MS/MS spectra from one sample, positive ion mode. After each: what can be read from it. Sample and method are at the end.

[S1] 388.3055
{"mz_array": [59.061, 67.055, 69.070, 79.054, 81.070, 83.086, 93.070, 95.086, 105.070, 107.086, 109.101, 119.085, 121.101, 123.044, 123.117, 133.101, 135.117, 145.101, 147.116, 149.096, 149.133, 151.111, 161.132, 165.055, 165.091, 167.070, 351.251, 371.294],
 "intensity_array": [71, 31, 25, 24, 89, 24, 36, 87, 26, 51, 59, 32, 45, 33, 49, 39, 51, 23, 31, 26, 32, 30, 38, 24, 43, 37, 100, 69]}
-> Small ions: 161.132 C12H17+, 149.133 C11H17+, 147.116 C11H15+, 145.101 C11H13+, 135.117 C10H15+, 123.117 C9H15+, 119.085 C9H11+, 109.101 C8H13+, 107.086 C8H11+, 105.070 C8H9+, 95.086 C7H11+, 93.070 C7H9+, 83.086 C6H11+, 81.070 C6H9+, 79.054 C6H7+, 69.070 C5H9+, 67.055 C5H7+, 59.061 C2H7N2+. Tentative formulas, best first: C21H42NO5+ 0.41. Observed at 5.1 min.

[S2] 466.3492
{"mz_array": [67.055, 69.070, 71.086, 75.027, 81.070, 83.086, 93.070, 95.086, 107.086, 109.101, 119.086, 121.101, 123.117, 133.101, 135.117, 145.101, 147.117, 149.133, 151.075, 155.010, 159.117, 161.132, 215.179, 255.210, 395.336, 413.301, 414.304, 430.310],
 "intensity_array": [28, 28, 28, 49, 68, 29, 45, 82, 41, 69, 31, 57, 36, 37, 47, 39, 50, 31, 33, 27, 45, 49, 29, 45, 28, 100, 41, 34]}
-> Likely formula C27H44O5 ([M+NH4]+, ion C27H48NO5+). Confidence 0.87. Observed at 5.1 min.
Peaks:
- m/z 430.310 C27H42O4+•
- m/z 255.210 C19H27+
- m/z 215.179 C16H23+
- m/z 161.132 C12H17+
- m/z 159.117 C12H15+
- m/z 151.075 C9H11O2+
- m/z 149.133 C11H17+
- m/z 147.117 C11H15+
- m/z 145.101 C11H13+
- m/z 135.117 C10H15+
- m/z 123.117 C9H15+
- m/z 119.086 C9H11+
- m/z 109.101 C8H13+
- m/z 107.086 C8H11+
- m/z 95.086 C7H11+
- m/z 93.070 C7H9+
- m/z 83.086 C6H11+
- m/z 81.070 C6H9+
- m/z 71.086 C5H11+
- m/z 69.070 C5H9+
- m/z 67.055 C5H7+

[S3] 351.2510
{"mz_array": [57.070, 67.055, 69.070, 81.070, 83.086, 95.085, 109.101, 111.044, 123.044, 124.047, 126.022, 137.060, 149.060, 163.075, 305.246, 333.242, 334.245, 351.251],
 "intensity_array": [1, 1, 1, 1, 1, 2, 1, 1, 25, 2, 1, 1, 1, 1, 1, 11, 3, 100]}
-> Tentative composition C21H35O4+. This scan alone may not settle the call. Confidence 0.77. Observed at 5.2 min.
Peaks:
- m/z 351.251 C21H35O4+ (precursor)
- m/z 333.242 C21H33O3+ loss of H2O
- m/z 305.246 C20H33O2+ loss of CH2O2
- m/z 163.075 C10H11O2+ loss of C11H24O2
- m/z 123.044 C7H7O2+
- m/z 109.101 C8H13+
- m/z 95.085 C7H11+
- m/z 81.070 C6H9+
- m/z 67.055 C5H7+

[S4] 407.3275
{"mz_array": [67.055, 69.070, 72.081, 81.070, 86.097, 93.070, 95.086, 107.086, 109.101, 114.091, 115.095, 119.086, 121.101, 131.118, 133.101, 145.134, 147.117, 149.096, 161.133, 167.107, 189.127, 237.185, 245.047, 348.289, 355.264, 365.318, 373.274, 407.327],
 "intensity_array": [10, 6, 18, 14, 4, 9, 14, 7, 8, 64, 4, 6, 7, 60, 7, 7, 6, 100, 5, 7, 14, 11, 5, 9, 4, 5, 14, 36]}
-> Tentative composition C24H43N2O3+. This scan alone may not settle the call. Confidence 0.64. Observed at 5.1 min.
Peaks:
- m/z 407.327 C24H43N2O3+ (precursor)
- m/z 365.318 C22H41N2O2+ loss of C2H2O
- m/z 348.289 C22H38NO2+ loss of C2H5NO
- m/z 237.185 C15H25O2+ loss of C9H18N2O
- m/z 189.127 C13H17O+
- m/z 167.107 C10H15O2+
- m/z 161.133 C12H17+
- m/z 149.096 C10H13O+
- m/z 147.117 C11H15+
- m/z 145.134 C7H17N2O+
- m/z 131.118 C6H15N2O+
- m/z 119.086 C9H11+
- m/z 114.091 C6H12NO+
- m/z 109.101 C8H13+
- m/z 107.086 C8H11+
- m/z 95.086 C7H11+
- m/z 93.070 C7H9+
- m/z 86.097 C5H12N+
- m/z 81.070 C6H9+
- m/z 72.081 C4H10N+
- m/z 69.070 C5H9+
- m/z 67.055 C5H7+

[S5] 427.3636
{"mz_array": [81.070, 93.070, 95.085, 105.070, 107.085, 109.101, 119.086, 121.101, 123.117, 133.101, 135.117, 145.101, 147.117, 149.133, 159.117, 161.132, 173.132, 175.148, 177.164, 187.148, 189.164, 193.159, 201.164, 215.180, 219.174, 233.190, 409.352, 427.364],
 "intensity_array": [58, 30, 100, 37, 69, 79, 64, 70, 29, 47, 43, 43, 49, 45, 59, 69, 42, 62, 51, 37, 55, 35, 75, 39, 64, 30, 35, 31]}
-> Mass differences fit H2O to 409.352. Tentative formulas, best first: C23H47N4O3+ 0.85. The first would be C23H46N4O3 as [M+H]+. Under C23H47N4O3+: assigned ions: 409.352 C23H45N4O2+, 233.190 C16H25O+, 219.174 C15H23O+, 215.180 C16H23+, 201.164 C15H21+, 193.159 C13H21O+, 189.164 C14H21+, 187.148 C14H19+, 177.164 C13H21+, 175.148 C13H19+, 173.132 C13H17+, 161.132 C12H17+, 159.117 C12H15+, 149.133 C11H17+, 147.117 C11H15+, 145.101 C11H13+, 135.117 C10H15+, 123.117 C9H15+, 119.086 C9H11+, 109.101 C8H13+, 107.085 C8H11+, 105.070 C8H9+, 95.085 C7H11+, 93.070 C7H9+, 81.070 C6H9+. Observed at 5.1 min.

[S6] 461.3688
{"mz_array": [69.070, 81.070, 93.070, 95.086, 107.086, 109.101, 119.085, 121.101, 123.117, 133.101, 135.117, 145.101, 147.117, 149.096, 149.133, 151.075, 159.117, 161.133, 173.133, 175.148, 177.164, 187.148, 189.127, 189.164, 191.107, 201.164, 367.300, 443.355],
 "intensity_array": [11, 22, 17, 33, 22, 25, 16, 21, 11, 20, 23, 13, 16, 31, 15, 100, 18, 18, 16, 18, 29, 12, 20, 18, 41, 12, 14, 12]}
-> Small ions: 173.133 C13H17+, 161.133 C12H17+, 159.117 C12H15+, 149.133 C11H17+, 149.096 C10H13O+, 147.117 C11H15+, 145.101 C11H13+, 135.117 C10H15+, 123.117 C9H15+, 119.085 C9H11+, 109.101 C8H13+, 107.086 C8H11+, 95.086 C7H11+, 93.070 C7H9+, 81.070 C6H9+, 69.070 C5H9+. Tentative formulas, best first: C23H49N4O5+ 0.32. Observed at 5.1 min.

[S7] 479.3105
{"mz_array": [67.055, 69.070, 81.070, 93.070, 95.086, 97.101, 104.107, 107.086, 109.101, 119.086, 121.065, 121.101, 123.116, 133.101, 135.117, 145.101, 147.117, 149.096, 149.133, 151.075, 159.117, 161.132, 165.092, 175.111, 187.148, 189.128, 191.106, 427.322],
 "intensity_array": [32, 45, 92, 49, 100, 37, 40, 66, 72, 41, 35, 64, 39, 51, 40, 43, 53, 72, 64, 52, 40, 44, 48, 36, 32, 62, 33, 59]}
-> Small ions: 161.132 C12H17+, 159.117 C12H15+, 149.133 C11H17+, 147.117 C11H15+, 145.101 C11H13+, 135.117 C10H15+, 123.116 C9H15+, 119.086 C9H11+, 109.101 C8H13+, 107.086 C8H11+, 104.107 C5H14NO+, 97.101 C7H13+, 95.086 C7H11+, 93.070 C7H9+, 81.070 C6H9+, 69.070 C5H9+, 67.055 C5H7+. Tentative formulas, best first: C26H43N2O6+ 0.37. Observed at 5.1 min.

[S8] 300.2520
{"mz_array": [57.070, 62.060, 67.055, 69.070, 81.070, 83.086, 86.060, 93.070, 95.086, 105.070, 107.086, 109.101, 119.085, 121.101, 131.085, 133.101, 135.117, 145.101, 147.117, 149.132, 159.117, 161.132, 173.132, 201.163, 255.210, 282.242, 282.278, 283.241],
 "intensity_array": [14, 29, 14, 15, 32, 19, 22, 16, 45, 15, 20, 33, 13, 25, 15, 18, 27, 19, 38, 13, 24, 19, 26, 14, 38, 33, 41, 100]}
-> Mass differences fit H2O to 282.242. Small ions: 109.101 C8H13+, 95.086 C7H11+, 93.070 C7H9+, 86.060 C4H8NO+, 83.086 C6H11+, 81.070 C6H9+, 69.070 C5H9+, 67.055 C5H7+, 62.060 C2H8NO+, 57.070 C4H9+. Observed at 5.2 min.

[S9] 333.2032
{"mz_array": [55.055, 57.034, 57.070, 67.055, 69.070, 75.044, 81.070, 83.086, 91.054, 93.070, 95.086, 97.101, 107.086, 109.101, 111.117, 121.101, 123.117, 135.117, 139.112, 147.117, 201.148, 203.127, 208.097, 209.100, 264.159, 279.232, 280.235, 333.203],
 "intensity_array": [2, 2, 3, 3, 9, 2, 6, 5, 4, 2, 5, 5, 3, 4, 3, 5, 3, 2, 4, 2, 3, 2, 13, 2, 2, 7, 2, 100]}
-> Tentative composition C18H30NaO4+. Confidence 0.59. Observed at 5.0 min.
Peaks:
- m/z 333.203 C18H30NaO4+ (precursor)
- m/z 203.127 C10H19O4+ loss of C8H11Na
- m/z 201.148 C11H21O3+ loss of C7H9NaO
- m/z 147.117 C11H15+ loss of C7H15NaO4
- m/z 139.112 C9H15O+ loss of C9H15NaO3
- m/z 135.117 C10H15+ loss of C8H15NaO4
- m/z 123.117 C9H15+
- m/z 111.117 C8H15+
- m/z 109.101 C8H13+
- m/z 107.086 C8H11+
- m/z 97.101 C7H13+
- m/z 95.086 C7H11+
- m/z 93.070 C7H9+
- m/z 91.054 C7H7+
- m/z 83.086 C6H11+
- m/z 81.070 C6H9+
- m/z 75.044 C3H7O2+
- m/z 69.070 C5H9+
- m/z 67.055 C5H7+
- m/z 57.070 C4H9+
- m/z 57.034 C3H5O+
- m/z 55.055 C4H7+

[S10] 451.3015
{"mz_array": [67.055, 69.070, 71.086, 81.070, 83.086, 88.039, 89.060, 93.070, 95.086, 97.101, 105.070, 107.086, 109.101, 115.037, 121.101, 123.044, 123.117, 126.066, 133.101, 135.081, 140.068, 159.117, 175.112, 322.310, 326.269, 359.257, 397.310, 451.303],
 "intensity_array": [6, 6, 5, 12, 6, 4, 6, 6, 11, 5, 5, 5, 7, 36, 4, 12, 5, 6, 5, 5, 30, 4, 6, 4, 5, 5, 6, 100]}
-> Likely formula C24H44O6 ([M+Na]+, ion C24H44NaO6+). Confidence 0.71. Observed at 5.2 min.
Peaks:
- m/z 451.303 C24H44NaO6+ (precursor)
- m/z 175.112 C12H15O+
- m/z 159.117 C12H15+
- m/z 135.081 C9H11O+
- m/z 123.117 C9H15+
- m/z 123.044 C7H7O2+
- m/z 115.037 C3H8NaO3+
- m/z 109.101 C8H13+
- m/z 107.086 C8H11+
- m/z 105.070 C8H9+
- m/z 97.101 C7H13+
- m/z 95.086 C7H11+
- m/z 93.070 C7H9+
- m/z 83.086 C6H11+
- m/z 81.070 C6H9+
- m/z 71.086 C5H11+
- m/z 69.070 C5H9+
- m/z 67.055 C5H7+

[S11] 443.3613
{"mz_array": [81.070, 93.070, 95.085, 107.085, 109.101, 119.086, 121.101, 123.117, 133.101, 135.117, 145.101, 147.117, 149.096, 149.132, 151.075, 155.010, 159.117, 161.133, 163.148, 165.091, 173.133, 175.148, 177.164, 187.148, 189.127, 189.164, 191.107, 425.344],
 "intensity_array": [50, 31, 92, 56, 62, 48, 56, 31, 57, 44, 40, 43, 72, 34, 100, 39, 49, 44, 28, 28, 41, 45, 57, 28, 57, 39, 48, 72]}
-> Small ions: 173.133 C13H17+, 163.148 C12H19+, 161.133 C12H17+, 159.117 C12H15+, 149.132 C11H17+, 147.117 C11H15+, 145.101 C11H13+, 135.117 C10H15+, 123.117 C9H15+, 119.086 C9H11+, 109.101 C8H13+, 107.085 C8H11+, 95.085 C7H11+, 93.070 C7H9+, 81.070 C6H9+. Tentative formulas, best first: C28H47N2O2+ 0.28. Observed at 5.2 min.

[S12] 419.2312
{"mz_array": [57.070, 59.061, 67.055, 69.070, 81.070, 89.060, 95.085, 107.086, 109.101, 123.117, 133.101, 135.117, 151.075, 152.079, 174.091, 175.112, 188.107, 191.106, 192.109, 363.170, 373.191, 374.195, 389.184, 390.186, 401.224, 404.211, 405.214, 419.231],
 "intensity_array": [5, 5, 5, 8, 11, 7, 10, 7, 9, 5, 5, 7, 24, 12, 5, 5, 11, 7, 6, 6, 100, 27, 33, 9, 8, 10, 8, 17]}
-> Tentative composition C26H31N2O3+. Confidence 0.50. Observed at 5.0 min.
Peaks:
- m/z 419.231 C26H31N2O3+ (precursor)
- m/z 401.224 C26H29N2O2+ loss of H2O
- m/z 389.184 C24H25N2O3+ loss of C2H6
- m/z 373.191 C24H25N2O2+ loss of C2H6O
- m/z 363.170 C22H23N2O3+ loss of C4H8
- m/z 191.106 C12H15O2+
- m/z 188.107 C12H14NO+
- m/z 175.112 C12H15O+
- m/z 174.091 C11H12NO+
- m/z 151.075 C9H11O2+
- m/z 135.117 C10H15+
- m/z 123.117 C9H15+
- m/z 109.101 C8H13+
- m/z 107.086 C8H11+
- m/z 95.085 C7H11+
- m/z 81.070 C6H9+
- m/z 69.070 C5H9+
- m/z 67.055 C5H7+
- m/z 59.061 C2H7N2+
- m/z 57.070 C4H9+

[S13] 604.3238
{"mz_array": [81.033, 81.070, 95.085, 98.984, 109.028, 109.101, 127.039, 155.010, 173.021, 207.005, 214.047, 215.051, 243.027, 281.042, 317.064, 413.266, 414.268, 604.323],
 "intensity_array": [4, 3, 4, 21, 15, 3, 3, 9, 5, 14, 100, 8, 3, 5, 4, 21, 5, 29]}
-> Likely formula C34H47NO7 ([M+Na]+, ion C34H47NNaO7+). This scan alone may not settle the call. Confidence 0.78. Observed at 5.0 min.
Candidates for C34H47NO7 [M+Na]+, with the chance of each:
- CC(CCC(=O)O)C1CCC2C3C(O)CC4CC(OC(=O)CC5C(=O)Nc6ccccc65)CCC4(C)C3CC(O)C12C (in silico): 0.14
- none of these: 0.86
Peaks:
- m/z 604.323 C34H47NNaO7+ (precursor)
- m/z 281.042 C14H10NaO5+
- m/z 214.047 C10H9NNaO3+
- m/z 173.021 C8H6NaO3+
- m/z 109.028 C6H5O2+

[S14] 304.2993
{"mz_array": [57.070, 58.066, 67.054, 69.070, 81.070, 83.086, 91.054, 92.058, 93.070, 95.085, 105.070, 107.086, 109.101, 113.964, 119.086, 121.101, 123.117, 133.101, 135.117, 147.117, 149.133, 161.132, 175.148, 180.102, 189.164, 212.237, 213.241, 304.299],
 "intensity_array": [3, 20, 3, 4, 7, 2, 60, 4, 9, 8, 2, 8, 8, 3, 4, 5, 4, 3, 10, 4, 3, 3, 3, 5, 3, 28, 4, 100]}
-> Tentative composition C21H38N+. This scan alone may not settle the call. Confidence 0.82. Observed at 5.1 min.
Peaks:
- m/z 304.299 C21H38N+ (precursor)
- m/z 212.237 C14H30N+ loss of C7H8
- m/z 189.164 C14H21+ loss of C7H17N
- m/z 175.148 C13H19+ loss of C8H19N
- m/z 161.132 C12H17+ loss of C9H21N
- m/z 149.133 C11H17+ loss of C10H21N
- m/z 147.117 C11H15+ loss of C10H23N
- m/z 135.117 C10H15+ loss of C11H23N
- m/z 123.117 C9H15+ loss of C12H23N
- m/z 119.086 C9H11+ loss of C12H27N
- m/z 109.101 C8H13+ loss of C13H25N
- m/z 107.086 C8H11+ loss of C13H27N
- m/z 105.070 C8H9+ loss of C13H29N
- m/z 95.085 C7H11+
- m/z 93.070 C7H9+
- m/z 91.054 C7H7+
- m/z 83.086 C6H11+
- m/z 81.070 C6H9+
- m/z 69.070 C5H9+
- m/z 67.054 C5H7+
- m/z 58.066 C3H8N+
- m/z 57.070 C4H9+

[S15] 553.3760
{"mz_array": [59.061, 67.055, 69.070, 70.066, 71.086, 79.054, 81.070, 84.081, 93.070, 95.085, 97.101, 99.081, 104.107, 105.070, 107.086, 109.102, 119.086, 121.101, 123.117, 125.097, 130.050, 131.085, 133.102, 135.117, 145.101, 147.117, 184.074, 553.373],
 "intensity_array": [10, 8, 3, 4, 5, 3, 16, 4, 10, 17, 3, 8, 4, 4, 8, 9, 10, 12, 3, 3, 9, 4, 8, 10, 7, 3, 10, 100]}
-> Small ions: 147.117 C11H15+, 145.101 C11H13+, 135.117 C10H15+, 131.085 C10H11+, 130.050 C5H8NO3+, 125.097 C8H13O+, 123.117 C9H15+, 119.086 C9H11+, 109.102 C8H13+, 107.086 C8H11+, 105.070 C8H9+, 104.107 C5H14NO+, 99.081 C6H11O+, 97.101 C7H13+, 95.085 C7H11+, 93.070 C7H9+, 84.081 C5H10N+, 81.070 C6H9+, 79.054 C6H7+, 71.086 C5H11+, 70.066 C4H8N+, 69.070 C5H9+, 67.055 C5H7+, 59.061 C2H7N2+. Observed at 5.1 min.

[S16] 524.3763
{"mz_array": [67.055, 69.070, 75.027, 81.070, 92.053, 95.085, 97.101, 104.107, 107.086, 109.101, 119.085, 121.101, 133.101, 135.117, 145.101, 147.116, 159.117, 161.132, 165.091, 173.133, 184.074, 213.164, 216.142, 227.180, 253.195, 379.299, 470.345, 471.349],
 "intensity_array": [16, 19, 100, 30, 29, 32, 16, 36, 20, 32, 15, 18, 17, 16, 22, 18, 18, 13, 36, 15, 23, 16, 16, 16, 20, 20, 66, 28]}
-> Likely formula C30H53NO4S ([M+H]+, ion C30H54NO4S+). Likely class: Steroids and steroid derivatives. This scan alone may not settle the call. Confidence 0.91. Observed at 5.1 min.
Candidates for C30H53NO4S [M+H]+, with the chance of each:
- CSCCNC(=O)C(C)CCCC(C)C1CCC2C3C(O)CC4CC(O)CCC4(C)C3CC(O)C12C (in silico): 0.19
- none of these: 0.81
Peaks:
- m/z 470.345 C30H48NOS+ loss of 3 H2O
- m/z 379.299 C27H39O+ loss of C3H15NO3S
- m/z 253.195 C19H25+
- m/z 227.180 C17H23+
- m/z 216.142 C11H22NOS+
- m/z 213.164 C16H21+
- m/z 184.074 C9H12O4+•
- m/z 173.133 C13H17+
- m/z 165.091 C10H13O2+
- m/z 161.132 C12H17+
- m/z 159.117 C12H15+
- m/z 147.116 C11H15+
- m/z 145.101 C11H13+
- m/z 135.117 C10H15+
- m/z 119.085 C9H11+
- m/z 109.101 C8H13+
- m/z 107.086 C8H11+
- m/z 104.107 C5H14NO+
- m/z 97.101 C7H13+
- m/z 95.085 C7H11+
- m/z 92.053 C3H10NS+
- m/z 81.070 C6H9+
- m/z 75.027 C3H7S+
- m/z 69.070 C5H9+
- m/z 67.055 C5H7+

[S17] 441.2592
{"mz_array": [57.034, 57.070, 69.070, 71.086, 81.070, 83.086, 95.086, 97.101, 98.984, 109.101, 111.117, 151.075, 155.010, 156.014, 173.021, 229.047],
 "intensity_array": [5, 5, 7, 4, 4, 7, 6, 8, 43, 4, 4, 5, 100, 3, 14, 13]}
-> Tentatively the lipid LPG O-14:1 (C20H41O8P, [M+H]+). Confidence 0.63. Observed at 5.1 min.
Peaks:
- m/z 229.047 C6H14O7P+
- m/z 173.021 C3H10O6P+
- m/z 155.010 C3H8O5P+
- m/z 151.075 C9H11O2+
- m/z 98.984 H4O4P+
- m/z 97.101 C7H13+
- m/z 95.086 C7H11+
- m/z 83.086 C6H11+
- m/z 81.070 C6H9+
- m/z 69.070 C5H9+
- m/z 57.070 C4H9+
- m/z 57.034 C3H5O+

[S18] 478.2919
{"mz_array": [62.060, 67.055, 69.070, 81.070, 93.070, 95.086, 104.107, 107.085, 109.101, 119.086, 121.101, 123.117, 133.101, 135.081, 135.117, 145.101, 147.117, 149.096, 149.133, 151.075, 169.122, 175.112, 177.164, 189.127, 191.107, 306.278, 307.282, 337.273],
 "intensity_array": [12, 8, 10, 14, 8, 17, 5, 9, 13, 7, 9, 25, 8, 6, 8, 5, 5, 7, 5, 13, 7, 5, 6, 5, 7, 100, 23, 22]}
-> Tentatively GP-NAE 18:2, CCCCCC=CCC=CCCCCCCCC(=O)NCCOP(=O)(O)OCC(O)CO or a related isomer (C23H44NO7P, [M+H]+). Likely class: Glycerophospholipids. Confidence 0.52. Observed at 5.0 min.
Candidates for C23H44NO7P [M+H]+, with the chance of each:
- GP-NAE 18:2, CCCCCC=CCC=CCCCCCCCC(=O)NCCOP(=O)(O)OCC(O)CO: 0.52
- none of these: 0.48
Peaks:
- m/z 337.273 C21H37O3+ loss of C2H8NO4P
- m/z 306.278 C20H36NO+ loss of C3H9O6P
- m/z 191.107 C12H15O2+
- m/z 189.127 C13H17O+
- m/z 177.164 C13H21+
- m/z 175.112 C12H15O+
- m/z 169.122 C10H17O2+
- m/z 151.075 C9H11O2+
- m/z 149.133 C11H17+
- m/z 149.096 C10H13O+
- m/z 147.117 C11H15+
- m/z 145.101 C11H13+
- m/z 135.117 C10H15+
- m/z 135.081 C9H11O+
- m/z 123.117 C9H15+
- m/z 119.086 C9H11+
- m/z 109.101 C8H13+
- m/z 107.085 C8H11+
- m/z 104.107 C5H14NO+
- m/z 95.086 C7H11+
- m/z 93.070 C7H9+
- m/z 81.070 C6H9+
- m/z 69.070 C5H9+
- m/z 67.055 C5H7+
- m/z 62.060 C2H8NO+

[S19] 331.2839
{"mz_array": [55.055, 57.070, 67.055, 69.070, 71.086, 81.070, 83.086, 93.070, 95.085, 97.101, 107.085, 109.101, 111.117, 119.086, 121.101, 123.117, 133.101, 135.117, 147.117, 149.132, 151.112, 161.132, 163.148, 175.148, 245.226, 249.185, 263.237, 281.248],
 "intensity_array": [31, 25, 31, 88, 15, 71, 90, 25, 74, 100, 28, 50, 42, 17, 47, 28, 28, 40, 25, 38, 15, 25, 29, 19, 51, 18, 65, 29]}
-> Tentatively methyl 10,18-dihydroxyoctadecanoate, COC(=O)CCCCCCCCC(O)CCCCCCCCO or a related isomer (C19H38O4, [M+H]+). Likely class: Fatty Acyls. Confidence 0.51. Observed at 5.1 min.
Candidates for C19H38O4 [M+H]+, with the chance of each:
- methyl 9,18-dihydroxyoctadecanoate, COC(=O)CCCCCCCC(O)CCCCCCCCCO: 0.18
- methyl 10,18-dihydroxyoctadecanoate, COC(=O)CCCCCCCCC(O)CCCCCCCCO: 0.16
- methyl 9,10-dihydroxyoctadecanoate, CCCCCCCCC(O)C(O)CCCCCCCC(=O)OC: 0.04
- none of these: 0.62
Peaks:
- m/z 281.248 C18H33O2+ loss of CH6O2
- m/z 263.237 C18H31O+ loss of CH8O3
- m/z 245.226 C18H29+ loss of CH10O4
- m/z 175.148 C13H19+ loss of C6H20O4
- m/z 163.148 C12H19+ loss of C7H20O4
- m/z 161.132 C12H17+ loss of C7H22O4
- m/z 151.112 C10H15O+ loss of C9H24O3
- m/z 149.132 C11H17+ loss of C8H22O4
- m/z 147.117 C11H15+ loss of C8H24O4
- m/z 135.117 C10H15+ loss of C9H24O4
- m/z 123.117 C9H15+
- m/z 119.086 C9H11+
- m/z 111.117 C8H15+
- m/z 109.101 C8H13+
- m/z 107.085 C8H11+
- m/z 97.101 C7H13+
- m/z 95.085 C7H11+
- m/z 93.070 C7H9+
- m/z 83.086 C6H11+
- m/z 81.070 C6H9+
- m/z 71.086 C5H11+
- m/z 69.070 C5H9+
- m/z 67.055 C5H7+
- m/z 57.070 C4H9+
- m/z 55.055 C4H7+

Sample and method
Sample origin: Mus musculus
MS platform: Q Exactive
Preparation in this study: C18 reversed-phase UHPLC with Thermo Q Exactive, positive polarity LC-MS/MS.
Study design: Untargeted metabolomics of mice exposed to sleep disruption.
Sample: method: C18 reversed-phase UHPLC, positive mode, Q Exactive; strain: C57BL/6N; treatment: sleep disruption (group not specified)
Title: ONR MouseStudy
Accession: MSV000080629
